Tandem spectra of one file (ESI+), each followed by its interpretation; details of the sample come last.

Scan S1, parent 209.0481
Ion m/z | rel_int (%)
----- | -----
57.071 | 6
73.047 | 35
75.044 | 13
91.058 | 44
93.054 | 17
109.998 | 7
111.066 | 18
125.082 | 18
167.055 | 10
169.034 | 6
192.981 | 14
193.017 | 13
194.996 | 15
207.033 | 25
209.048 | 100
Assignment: Likely metal adduct ion. Eluted at 0.1 min.

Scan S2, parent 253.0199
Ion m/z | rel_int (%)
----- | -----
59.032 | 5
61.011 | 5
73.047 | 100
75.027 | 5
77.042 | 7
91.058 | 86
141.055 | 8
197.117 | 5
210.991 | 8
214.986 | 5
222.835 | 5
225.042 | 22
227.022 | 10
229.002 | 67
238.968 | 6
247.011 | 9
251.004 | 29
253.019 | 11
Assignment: Likely iron adduct ion: FeC7H17O4S+. Eluted at 0.1 min.

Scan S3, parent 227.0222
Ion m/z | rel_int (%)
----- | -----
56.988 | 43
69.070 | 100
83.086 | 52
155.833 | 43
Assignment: Likely siloxane background ion. This scan alone may not settle the call. Eluted at 0.1 min.

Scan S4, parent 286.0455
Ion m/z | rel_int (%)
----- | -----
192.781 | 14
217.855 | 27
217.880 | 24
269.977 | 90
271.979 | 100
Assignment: Likely inorganic or metal-containing ion. Eluted at 0.1 min.

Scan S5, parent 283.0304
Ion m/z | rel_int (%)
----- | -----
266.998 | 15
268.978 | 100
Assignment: Likely inorganic or metal-containing ion. Eluted at 0.2 min.

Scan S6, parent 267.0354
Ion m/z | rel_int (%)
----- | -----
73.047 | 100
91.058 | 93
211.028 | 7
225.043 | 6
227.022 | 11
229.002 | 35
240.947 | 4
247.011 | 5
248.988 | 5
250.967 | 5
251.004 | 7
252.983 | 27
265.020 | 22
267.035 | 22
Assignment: Likely metal adduct ion. This scan alone may not settle the call. Eluted at 0.2 min.

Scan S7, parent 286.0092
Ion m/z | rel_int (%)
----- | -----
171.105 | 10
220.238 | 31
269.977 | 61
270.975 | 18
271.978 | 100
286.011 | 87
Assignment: Likely inorganic or metal-containing ion. Eluted at 0.2 min.

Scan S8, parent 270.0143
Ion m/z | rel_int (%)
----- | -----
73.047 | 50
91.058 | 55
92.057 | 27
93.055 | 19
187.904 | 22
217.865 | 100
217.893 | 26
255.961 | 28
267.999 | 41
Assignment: Likely siloxane background ion. This scan alone may not settle the call. Eluted at 0.2 min.

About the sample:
Instrument: Q Exactive HF
Preparation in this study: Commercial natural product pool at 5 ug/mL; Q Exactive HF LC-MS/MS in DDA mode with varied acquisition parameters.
Run details: material: commercial natural products pool; dose: 5 ug/mL; method: DDA, microscans 3
Data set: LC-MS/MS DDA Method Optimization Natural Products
